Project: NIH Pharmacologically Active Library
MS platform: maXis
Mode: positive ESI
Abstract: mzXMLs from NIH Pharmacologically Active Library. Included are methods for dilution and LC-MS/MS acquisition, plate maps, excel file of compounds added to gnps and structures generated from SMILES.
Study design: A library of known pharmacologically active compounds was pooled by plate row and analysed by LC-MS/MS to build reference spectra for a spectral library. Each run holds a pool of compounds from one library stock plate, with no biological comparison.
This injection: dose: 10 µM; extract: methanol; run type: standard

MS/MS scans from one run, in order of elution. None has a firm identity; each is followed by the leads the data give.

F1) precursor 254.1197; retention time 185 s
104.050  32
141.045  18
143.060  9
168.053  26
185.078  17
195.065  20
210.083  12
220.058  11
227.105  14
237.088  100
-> Ion formula probably C11H17ClN5+. This scan alone may not settle the call.
Possible structures for C11H16ClN5 [M+H]+ (probability): Proguanil, CC(C)NC(=N)NC(N)=Nc1ccc(Cl)cc1, p=26%; something else, p=74%
Annotated peaks: 237.088 C11H14ClN4+; 227.105 C10H16ClN4+; 143.060 C8H12Cl+; 141.045 C8H10Cl+; 104.050 C7H6N+

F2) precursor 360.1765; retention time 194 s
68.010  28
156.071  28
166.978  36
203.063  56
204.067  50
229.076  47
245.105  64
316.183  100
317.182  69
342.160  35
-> [M+H]+ of C19H22FN3O3; best candidate, uncertain: Enrofloxacin, CCN1CCN(c2cc3c(cc2F)c(=O)c(C(=O)O)cn3C2CC2)CC1.
Possible structures for C19H22FN3O3 [M+H]+ (probability): Enrofloxacin, CCN1CCN(c2cc3c(cc2F)c(=O)c(C(=O)O)cn3C2CC2)CC1, p=58%; something else, p=42%
Annotated peaks: 342.160 C19H21FN3O2+; 316.183 C18H23FN3O+; 204.067 C11H10NO3+; 203.063 C11H8FN2O+

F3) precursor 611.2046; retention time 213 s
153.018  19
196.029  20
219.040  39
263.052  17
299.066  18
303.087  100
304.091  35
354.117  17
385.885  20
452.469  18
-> [M+H]+ of C28H34O15; a weak lead is Hesperidin, COc1ccc(C2CC(=O)c3c(O)cc(OC4OC(COC5OC(C)C(O)C(O)C5O)C(O)C(O)C4O)cc3O2)cc1O or something close to it.
Annotated peaks: 303.087 C16H15O6+; 299.066 C20H11O3+; 263.052 C13H11O6+; 153.018 C7H5O4+

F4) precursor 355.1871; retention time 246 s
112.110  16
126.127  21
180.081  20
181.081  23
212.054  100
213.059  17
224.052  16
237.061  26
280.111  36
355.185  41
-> Ion formula probably C21H27N2OS+.
Annotated peaks: 355.185 precursor; 224.052 C14H10NS+; 212.054 C13H10NS+; 181.081 C9H13N2S+; 180.081 C13H10N+; 126.127 C8H16N+; 112.110 C7H14N+

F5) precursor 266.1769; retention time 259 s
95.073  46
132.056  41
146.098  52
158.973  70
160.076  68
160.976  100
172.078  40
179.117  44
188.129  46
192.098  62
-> Ion formula probably C15H24NO3+. This scan alone may not settle the call. Much of the strong signal is not assigned to this ion.

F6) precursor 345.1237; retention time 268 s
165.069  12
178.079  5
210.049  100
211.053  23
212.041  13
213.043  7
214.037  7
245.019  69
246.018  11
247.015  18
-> Ion formula probably C19H18N2NaO3+. This ion alone may not settle the call. Much of the strong signal is not assigned to this ion.

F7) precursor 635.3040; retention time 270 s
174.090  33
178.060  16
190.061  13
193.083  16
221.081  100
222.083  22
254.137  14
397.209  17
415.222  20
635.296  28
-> [M+H]+ of C35H42N2O9; best candidate, uncertain: rescinnamine, COC(=O)C1C2CC3c4[nH]c5cc(OC)ccc5c4CCN3CC2CC(OC(=O)C=Cc2cc(OC)c(OC)c(OC)c2)C1OC.
Possible structures for C35H42N2O9 [M+H]+ (probability): rescinnamine, COC(=O)C1C2CC3c4[nH]c5cc(OC)ccc5c4CCN3CC2CC(OC(=O)C=Cc2cc(OC)c(OC)c(OC)c2)C1OC, p=58%; something else, p=42%
Annotated peaks: 635.296 precursor; 397.209 C23H29N2O4+; 254.137 C13H20NO4+; 221.081 C12H13O4+; 174.090 C11H12NO+

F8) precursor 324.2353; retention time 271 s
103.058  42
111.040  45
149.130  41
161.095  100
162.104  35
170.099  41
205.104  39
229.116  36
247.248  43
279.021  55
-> Ion formula probably C22H30NO+. This scan alone may not settle the call. Much of the strong signal is not assigned to this ion.

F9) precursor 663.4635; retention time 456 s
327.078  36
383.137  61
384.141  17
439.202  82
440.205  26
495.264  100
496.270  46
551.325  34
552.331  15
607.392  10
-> Likely Tris(2,4-di-tert-butylphenyl)phosphate, CC(C)(C)c1ccc(OP(=O)(Oc2ccc(C(C)(C)C)cc2C(C)(C)C)Oc2ccc(C(C)(C)C)cc2C(C)(C)C)c(C(C)(C)C)c1 (C42H63O4P, [M+H]+). Likely class: Organic phosphoric acids and derivatives.
Possible structures for C42H63O4P [M+H]+ (probability): Tris(2,4-di-tert-butylphenyl)phosphate, CC(C)(C)c1ccc(OP(=O)(Oc2ccc(C(C)(C)C)cc2C(C)(C)C)Oc2ccc(C(C)(C)C)cc2C(C)(C)C)c(C(C)(C)C)c1, p=82%; something else, p=18%
Annotated peaks: 607.392 C38H56O4P+; 551.325 C34H48O4P+; 495.264 C30H40O4P+; 439.202 C26H32O4P+; 383.137 C22H24O4P+

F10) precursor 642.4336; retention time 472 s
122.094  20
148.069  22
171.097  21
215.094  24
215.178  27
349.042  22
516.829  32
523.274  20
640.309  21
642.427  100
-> Ion formula probably C36H61NNaO7+. This ion alone may not settle the call.
Annotated peaks: 642.427 precursor; 171.097 C7H16NaO3+
